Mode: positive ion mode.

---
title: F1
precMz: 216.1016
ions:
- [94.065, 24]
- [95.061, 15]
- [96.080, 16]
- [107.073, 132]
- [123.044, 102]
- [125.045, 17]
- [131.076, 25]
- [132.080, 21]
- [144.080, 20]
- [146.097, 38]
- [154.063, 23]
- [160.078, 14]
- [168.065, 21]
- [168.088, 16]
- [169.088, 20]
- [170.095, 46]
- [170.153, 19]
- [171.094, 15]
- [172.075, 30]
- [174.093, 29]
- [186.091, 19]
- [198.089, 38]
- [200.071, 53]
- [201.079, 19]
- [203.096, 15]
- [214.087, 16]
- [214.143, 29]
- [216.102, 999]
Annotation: Tentative composition C13H14NO2+. (p = 0.90). tR 0.5 min.
Annotated peaks: 216.102: precursor | 201.079: C12H11NO2+• | 200.071: C12H10NO2+ (CH4 lost) | 186.091: C12H12NO+ (CH2O lost) | 172.075: C11H10NO+ (C2H4O lost) | 169.088: C12H11N+• | 144.080: C10H10N+ (C3H4O2 lost) | 132.080: C9H10N+ (C4H4O2 lost) | 123.044: C7H7O2+ (C6H7N lost) | 107.073: C7H9N+• | 96.080: C6H10N+ | 94.065: C6H8N+

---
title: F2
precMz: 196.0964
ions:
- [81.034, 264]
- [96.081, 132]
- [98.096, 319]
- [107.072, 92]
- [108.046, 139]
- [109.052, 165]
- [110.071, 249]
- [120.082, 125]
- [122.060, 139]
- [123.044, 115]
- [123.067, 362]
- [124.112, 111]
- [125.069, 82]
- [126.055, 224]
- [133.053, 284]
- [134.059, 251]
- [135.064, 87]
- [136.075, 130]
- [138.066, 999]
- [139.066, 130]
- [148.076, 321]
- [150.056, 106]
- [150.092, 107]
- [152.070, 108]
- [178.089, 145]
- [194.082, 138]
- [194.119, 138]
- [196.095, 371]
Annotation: Tentative composition C10H14NO3+. tR 0.4 min.

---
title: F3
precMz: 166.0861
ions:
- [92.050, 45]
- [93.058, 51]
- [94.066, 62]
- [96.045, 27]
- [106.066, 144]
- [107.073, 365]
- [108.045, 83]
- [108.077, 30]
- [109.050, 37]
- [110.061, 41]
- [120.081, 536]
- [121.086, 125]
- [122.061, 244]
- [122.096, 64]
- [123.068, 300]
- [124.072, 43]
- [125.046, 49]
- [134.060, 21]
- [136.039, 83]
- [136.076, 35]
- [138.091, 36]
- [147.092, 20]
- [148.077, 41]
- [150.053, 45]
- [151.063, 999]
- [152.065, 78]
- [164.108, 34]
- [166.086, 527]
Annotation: Likely formula C9H11NO2 ([M+H]+, ion C9H12NO2+). (p = 0.76). tR 0.3 min.
Annotated peaks: 166.086: precursor | 151.063: C8H9NO2+• | 136.039: C7H6NO2+ (C2H6 lost) | 123.068: C7H9NO+• | 122.096: C8H12N+ (CO2 lost) | 120.081: C8H10N+ (CH2O2 lost) | 108.045: C6H6NO+ (C3H6O lost) | 107.073: C7H9N+• | 106.066: C7H8N+ (C2H4O2 lost) | 94.066: C6H8N+ (C3H4O2 lost) | 92.050: C6H6N+ (C3H6O2 lost)

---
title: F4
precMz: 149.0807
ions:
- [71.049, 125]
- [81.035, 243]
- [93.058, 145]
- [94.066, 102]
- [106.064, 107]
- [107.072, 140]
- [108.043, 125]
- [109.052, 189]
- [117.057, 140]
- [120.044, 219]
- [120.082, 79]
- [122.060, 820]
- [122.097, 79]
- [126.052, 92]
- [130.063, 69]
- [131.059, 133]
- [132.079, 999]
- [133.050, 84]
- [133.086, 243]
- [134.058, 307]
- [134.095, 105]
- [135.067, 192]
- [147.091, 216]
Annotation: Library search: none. No confident formula. Fragments with one fitting formula: 135.067 C6H7N4+, 133.086 C6H13O3+, 133.050 C5H9O4+, 71.049 C4H7O+. Possible markers: 133.086 (polyethylene glycol unit). tR 0.5 min.

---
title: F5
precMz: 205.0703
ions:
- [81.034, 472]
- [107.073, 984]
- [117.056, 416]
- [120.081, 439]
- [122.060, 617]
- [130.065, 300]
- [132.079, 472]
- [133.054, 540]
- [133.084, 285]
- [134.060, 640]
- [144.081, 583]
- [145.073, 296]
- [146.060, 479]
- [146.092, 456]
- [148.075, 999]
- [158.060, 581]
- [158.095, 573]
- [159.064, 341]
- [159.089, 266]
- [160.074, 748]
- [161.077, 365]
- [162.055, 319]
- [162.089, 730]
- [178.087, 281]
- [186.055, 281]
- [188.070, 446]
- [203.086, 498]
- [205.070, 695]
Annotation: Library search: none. No confident formula. Losses from the precursor: CH2O2 to 159.064. Fragments with one fitting formula: 122.060 C7H8NO+. tR 0.4 min.

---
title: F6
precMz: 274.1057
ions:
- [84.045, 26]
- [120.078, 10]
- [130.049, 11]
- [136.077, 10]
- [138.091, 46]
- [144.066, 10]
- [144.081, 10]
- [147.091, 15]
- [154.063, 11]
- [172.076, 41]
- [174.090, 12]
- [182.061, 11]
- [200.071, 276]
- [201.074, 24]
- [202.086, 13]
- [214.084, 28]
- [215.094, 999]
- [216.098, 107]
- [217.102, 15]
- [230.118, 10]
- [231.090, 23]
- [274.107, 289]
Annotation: Likely formula C15H15NO4 ([M+H]+, ion C15H16NO4+). (p = 0.75). tR 0.4 min.
Annotated peaks: 274.107: precursor | 215.094: C13H13NO2+• | 200.071: C12H10NO2+ (C3H6O2 lost) | 172.076: C11H10NO+ | 138.091: C8H12NO+

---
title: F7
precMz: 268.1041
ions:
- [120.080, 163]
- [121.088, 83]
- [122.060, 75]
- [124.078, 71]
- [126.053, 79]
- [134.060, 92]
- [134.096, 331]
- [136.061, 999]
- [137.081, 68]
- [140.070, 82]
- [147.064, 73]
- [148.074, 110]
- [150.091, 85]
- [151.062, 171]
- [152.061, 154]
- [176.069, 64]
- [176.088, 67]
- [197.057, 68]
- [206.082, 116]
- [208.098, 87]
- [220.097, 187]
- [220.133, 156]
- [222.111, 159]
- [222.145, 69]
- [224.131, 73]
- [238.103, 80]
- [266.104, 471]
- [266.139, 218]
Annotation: Tentative composition C10H14N5O4+. (p = 0.59). tR 0.4 min.
Annotated peaks: 151.062: C8H9NO2+• | 136.061: C5H6N5+ | 134.060: C8H8NO+ | 122.060: C7H8NO+ | 120.080: C8H10N+

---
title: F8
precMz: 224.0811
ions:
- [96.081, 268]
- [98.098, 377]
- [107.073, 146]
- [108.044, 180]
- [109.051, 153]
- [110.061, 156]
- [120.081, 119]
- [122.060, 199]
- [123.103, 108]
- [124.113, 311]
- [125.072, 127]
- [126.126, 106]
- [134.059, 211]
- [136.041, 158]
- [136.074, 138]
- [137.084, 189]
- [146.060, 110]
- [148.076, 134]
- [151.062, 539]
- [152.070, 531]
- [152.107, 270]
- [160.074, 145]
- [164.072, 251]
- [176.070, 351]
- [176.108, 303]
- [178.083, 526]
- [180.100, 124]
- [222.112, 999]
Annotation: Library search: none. No confident formula. Fragments with one fitting formula: 122.060 C7H8NO+, 120.081 C8H10N+. tR 0.5 min.

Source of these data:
Source given for the study: food metagenome
Acquired on: maXis
Preparation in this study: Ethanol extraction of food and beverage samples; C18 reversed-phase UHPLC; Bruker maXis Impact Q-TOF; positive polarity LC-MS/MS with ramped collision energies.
Sample: material: food and beverage; extract: ethanol; method: C18 RP-UHPLC, Bruker maXis Impact Q-TOF, positive mode LC-MS/MS
Data set: Global Foodomics dataset 3500
